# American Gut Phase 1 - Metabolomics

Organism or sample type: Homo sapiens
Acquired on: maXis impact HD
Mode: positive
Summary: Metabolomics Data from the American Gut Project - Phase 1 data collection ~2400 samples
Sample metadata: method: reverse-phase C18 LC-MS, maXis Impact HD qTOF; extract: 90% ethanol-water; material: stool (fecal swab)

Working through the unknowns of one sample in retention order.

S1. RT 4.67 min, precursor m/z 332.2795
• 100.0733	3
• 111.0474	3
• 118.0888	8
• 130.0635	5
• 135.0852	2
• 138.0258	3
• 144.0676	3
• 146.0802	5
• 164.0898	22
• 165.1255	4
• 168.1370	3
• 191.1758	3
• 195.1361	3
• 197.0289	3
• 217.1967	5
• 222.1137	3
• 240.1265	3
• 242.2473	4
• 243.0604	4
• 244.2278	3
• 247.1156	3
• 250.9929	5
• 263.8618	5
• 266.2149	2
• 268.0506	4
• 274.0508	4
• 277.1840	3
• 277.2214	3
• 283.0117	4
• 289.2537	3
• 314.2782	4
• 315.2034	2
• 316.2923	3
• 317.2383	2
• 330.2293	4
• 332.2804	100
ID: Ion formula probably C18H38NO4+. A better scan would help confirm this.

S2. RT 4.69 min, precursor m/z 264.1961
• 95.0854	3
• 121.0650	100 (C8H9O+)
• 122.0667	12
• 122.9271	4
• 123.1157	4
• 138.0894	33
• 141.0717	2
• 149.8531	4
• 152.0642	4
• 170.1540	4
• 173.0615	5
• 176.9981	3
• 187.0909	4
• 192.9699	4
• 194.0353	3
• 206.1064	3
• 208.0112	3
• 224.1263	14
• 232.9103	2
• 242.1339	8
• 251.1106	4
• 264.1965	55 (precursor)
ID: Composition C16H26NO2+; not identified further. Likely class: Phenols. A better scan would help confirm this. Estimated probability 0.97.

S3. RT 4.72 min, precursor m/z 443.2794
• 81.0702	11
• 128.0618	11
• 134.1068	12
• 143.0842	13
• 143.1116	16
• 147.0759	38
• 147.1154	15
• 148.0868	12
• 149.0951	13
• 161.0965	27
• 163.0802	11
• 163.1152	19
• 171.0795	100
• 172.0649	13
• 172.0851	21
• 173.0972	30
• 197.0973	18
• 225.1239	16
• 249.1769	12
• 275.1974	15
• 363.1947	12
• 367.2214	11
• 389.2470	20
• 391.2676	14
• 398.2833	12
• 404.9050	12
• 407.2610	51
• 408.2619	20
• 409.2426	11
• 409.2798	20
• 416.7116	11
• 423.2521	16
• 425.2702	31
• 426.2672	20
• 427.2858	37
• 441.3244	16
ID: Ion formula probably C27H39O5+.

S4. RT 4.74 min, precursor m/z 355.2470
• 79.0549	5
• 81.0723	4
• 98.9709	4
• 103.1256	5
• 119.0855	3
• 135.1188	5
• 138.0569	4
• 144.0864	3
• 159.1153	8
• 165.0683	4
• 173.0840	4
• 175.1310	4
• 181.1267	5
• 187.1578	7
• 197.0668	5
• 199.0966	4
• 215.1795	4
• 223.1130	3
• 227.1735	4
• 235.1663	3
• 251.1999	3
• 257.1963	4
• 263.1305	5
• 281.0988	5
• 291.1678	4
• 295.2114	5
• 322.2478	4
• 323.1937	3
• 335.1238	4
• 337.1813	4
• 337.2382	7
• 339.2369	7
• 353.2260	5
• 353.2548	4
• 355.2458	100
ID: Ion formula probably C18H36NaO5+. This ion alone may not settle the call.

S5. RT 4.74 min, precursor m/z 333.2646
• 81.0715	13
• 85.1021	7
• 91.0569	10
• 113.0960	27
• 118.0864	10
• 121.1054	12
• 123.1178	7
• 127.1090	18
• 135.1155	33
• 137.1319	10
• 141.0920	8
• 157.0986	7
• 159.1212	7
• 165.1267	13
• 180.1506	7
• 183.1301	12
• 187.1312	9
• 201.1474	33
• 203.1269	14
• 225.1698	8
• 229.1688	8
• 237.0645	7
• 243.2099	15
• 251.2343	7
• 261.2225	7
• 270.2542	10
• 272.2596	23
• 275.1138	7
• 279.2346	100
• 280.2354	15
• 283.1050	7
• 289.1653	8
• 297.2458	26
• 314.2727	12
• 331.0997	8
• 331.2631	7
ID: Composition C18H37O5+; not identified further. A better scan would help confirm this.

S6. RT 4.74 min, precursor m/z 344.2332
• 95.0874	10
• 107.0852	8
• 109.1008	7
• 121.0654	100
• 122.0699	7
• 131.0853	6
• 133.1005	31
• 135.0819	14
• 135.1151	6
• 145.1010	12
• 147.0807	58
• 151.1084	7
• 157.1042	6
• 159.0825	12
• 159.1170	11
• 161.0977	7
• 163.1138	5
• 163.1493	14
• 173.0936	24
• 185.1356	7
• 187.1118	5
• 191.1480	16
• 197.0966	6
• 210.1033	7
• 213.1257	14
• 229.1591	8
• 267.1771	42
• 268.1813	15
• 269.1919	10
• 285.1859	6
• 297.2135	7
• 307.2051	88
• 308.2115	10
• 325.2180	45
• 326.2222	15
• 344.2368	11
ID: Neutral losses: 2 H2O to 308.2115. Formula candidates: C20H30N3O2+ 0.72. If right, neutral C20H29N3O2, [M+H]+. Assuming C20H30N3O2+: assigned ions: 308.2115 C20H26N3+, 285.1859 C19H25O2+, 269.1919 C19H25O+, 229.1591 C16H21O+, 197.0966 C14H13O+, 187.1118 C13H15O+, 163.1493 C12H19+, 159.1170 C12H15+, 147.0807 C10H11O+, 145.1010 C11H13+, 131.0853 C10H11+, 121.0654 C8H9O+, 109.1008 C8H13+, 107.0852 C8H11+. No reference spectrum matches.

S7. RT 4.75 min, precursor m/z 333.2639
• 85.0635	5
• 88.0771	6
• 97.0636	5
• 109.1044	10
• 123.1166	8 (C9H15+)
• 125.0979	5
• 127.1141	16
• 139.1129	8 (C9H15O+)
• 147.1070	9
• 147.1201	9
• 149.0952	6
• 161.1327	6 (C12H17+)
• 167.1781	6
• 169.1164	6
• 183.1352	10
• 187.1342	17 (C10H19O3+)
• 201.1523	12
• 202.0738	7
• 203.1271	6
• 209.1389	9 (C9H21O5+)
• 227.1949	5
• 243.2161	10
• 259.0677	5
• 260.0490	6
• 261.2174	7
• 272.2589	16
• 273.2571	5
• 277.2159	5
• 279.1893	7
• 279.2314	100 (C18H31O2+ (loss of 3 H2O))
• 280.2414	11
• 281.2454	7
• 294.2027	6
• 297.2433	26 (C18H33O3+ (loss of 2 H2O))
• 325.1590	6
• 326.1967	5
ID: Ion C18H37O5+, likely [M+H]+ of C18H36O5; structure open. Likely class: Fatty Acyls. Estimated probability 0.75.
Candidates for C18H36O5 [M+H]+, with the chance of each: 16% Isophloionolic acid, O=C(O)CCCCCCCC(O)C(O)CCCCCCCCO; 9% 9,10,12-trihydroxyoctadecanoic acid, CCCCCCC(O)CC(O)C(O)CCCCCCCC(=O)O; 8% 9,10,13-trihydroxystearic acid, CCCCCC(O)CCC(O)C(O)CCCCCCCC(=O)O; 67% none of these

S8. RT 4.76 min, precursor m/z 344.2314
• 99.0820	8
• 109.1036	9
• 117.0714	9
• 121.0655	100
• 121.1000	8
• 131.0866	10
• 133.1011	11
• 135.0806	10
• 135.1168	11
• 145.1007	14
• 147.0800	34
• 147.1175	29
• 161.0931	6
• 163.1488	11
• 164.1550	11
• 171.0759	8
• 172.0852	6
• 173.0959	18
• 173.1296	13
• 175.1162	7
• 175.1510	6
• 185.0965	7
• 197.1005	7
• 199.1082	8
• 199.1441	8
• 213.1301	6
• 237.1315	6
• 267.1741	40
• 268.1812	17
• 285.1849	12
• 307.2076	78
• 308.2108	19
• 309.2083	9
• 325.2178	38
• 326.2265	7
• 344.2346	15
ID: Fragments with one fitting formula: 163.1488 C12H19+, 147.1175 C11H15+, 145.1007 C11H13+, 135.1168 C10H15+, 133.1011 C10H13+, 131.0866 C10H11+, 121.0655 C8H9O+. No formula scored well. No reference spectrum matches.

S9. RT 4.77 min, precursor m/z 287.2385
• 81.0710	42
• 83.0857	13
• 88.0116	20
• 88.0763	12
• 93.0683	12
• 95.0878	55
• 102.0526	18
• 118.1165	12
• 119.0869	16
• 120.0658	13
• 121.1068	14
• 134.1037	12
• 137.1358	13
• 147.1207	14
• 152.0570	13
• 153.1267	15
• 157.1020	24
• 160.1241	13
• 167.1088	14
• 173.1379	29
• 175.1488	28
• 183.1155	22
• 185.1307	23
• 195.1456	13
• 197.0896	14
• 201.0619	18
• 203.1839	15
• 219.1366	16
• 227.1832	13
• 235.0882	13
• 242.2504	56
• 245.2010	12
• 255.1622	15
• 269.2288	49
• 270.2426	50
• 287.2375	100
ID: Composition C20H31O+; not identified further. A better scan would help confirm this. Some main peaks are unassigned, so the spectrum may be mixed.

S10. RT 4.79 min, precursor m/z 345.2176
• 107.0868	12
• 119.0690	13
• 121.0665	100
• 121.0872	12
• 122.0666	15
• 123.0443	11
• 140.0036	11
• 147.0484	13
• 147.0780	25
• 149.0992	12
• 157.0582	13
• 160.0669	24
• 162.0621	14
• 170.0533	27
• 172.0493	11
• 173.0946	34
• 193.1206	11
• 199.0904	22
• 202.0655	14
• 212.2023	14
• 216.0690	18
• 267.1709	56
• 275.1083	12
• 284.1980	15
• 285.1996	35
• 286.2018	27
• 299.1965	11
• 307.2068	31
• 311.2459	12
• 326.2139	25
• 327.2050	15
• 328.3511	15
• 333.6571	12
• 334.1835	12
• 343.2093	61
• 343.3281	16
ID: Ion formula probably C20H29N2O3+. A better scan would help confirm this.

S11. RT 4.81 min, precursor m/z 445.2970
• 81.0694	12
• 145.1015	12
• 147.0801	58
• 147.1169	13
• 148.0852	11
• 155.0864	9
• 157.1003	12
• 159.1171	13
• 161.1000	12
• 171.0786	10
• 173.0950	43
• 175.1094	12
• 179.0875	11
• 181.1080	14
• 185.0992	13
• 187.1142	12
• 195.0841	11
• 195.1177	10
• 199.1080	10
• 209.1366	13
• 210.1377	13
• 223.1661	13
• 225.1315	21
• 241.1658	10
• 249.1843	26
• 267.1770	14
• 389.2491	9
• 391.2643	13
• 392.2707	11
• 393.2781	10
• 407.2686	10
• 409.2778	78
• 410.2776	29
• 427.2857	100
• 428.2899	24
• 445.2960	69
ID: Composition C27H41O5+; not identified further. A better scan would help confirm this.

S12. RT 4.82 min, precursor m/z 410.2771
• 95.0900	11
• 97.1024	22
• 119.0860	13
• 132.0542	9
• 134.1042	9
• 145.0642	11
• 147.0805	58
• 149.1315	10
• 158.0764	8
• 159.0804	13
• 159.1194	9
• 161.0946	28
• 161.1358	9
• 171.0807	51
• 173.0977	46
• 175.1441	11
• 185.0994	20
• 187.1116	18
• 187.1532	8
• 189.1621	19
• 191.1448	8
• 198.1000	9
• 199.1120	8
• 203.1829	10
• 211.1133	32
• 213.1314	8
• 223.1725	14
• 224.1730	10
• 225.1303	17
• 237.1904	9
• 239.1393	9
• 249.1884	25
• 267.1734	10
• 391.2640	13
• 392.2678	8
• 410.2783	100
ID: Neutral losses: H2O to 392.2678. Fragments with one fitting formula: 119.0860 C9H11+. No formula scored well. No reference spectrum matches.

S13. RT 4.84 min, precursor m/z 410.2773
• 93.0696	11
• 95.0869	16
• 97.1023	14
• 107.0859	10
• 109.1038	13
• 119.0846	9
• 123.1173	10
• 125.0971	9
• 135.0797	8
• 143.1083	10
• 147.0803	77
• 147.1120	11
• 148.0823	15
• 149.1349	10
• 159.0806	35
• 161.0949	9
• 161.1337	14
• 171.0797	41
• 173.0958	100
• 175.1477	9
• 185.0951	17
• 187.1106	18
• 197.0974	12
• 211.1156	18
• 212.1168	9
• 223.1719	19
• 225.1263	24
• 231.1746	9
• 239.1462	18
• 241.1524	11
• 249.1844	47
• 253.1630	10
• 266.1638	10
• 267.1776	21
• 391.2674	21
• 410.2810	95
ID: Fragments with one fitting formula: 161.1337 C12H17+, 125.0971 C8H13O+, 123.1173 C9H15+, 107.0859 C8H11+, 93.0696 C7H9+. No formula scored well. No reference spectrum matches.

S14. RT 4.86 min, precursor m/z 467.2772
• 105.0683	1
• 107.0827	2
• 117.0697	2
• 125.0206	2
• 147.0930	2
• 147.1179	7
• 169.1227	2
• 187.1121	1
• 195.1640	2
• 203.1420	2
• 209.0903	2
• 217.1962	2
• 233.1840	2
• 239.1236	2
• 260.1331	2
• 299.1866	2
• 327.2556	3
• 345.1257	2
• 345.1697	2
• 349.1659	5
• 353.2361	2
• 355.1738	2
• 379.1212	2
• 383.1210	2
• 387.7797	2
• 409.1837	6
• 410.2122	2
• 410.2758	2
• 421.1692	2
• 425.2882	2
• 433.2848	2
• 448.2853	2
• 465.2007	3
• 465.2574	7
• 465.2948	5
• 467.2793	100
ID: Composition C27H40NaO5+; not identified further. This ion alone may not settle the call.

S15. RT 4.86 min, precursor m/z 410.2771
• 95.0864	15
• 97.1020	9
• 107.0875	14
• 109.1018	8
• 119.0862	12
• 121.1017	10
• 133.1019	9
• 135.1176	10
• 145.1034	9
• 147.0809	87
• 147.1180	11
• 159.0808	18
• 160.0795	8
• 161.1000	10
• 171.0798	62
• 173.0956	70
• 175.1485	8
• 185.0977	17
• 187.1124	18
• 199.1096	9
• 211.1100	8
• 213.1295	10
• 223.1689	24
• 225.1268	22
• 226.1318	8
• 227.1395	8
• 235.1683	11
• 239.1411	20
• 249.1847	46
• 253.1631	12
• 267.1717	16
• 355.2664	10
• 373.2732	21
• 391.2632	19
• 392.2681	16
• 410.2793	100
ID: Neutral losses: H2O to 392.2681. Fragments with one fitting formula: 147.1180 C11H15+, 135.1176 C10H15+, 133.1019 C10H13+, 121.1017 C9H13+, 119.0862 C9H11+, 109.1018 C8H13+, 97.1020 C7H13+, 95.0864 C7H11+. No formula scored well. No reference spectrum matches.

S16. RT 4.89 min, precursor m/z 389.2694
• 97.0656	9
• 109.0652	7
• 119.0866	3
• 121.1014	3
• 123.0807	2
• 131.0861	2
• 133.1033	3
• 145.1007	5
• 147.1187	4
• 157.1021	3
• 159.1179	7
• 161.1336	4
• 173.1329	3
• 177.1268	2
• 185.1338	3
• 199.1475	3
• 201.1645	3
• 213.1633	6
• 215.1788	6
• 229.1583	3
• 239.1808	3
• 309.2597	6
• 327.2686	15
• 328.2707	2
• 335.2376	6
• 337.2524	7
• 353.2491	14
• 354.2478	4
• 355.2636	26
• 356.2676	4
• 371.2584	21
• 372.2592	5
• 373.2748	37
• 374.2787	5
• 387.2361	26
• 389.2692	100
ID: Ion C24H37O4+, likely [M+H]+ of C24H36O4; structure open.
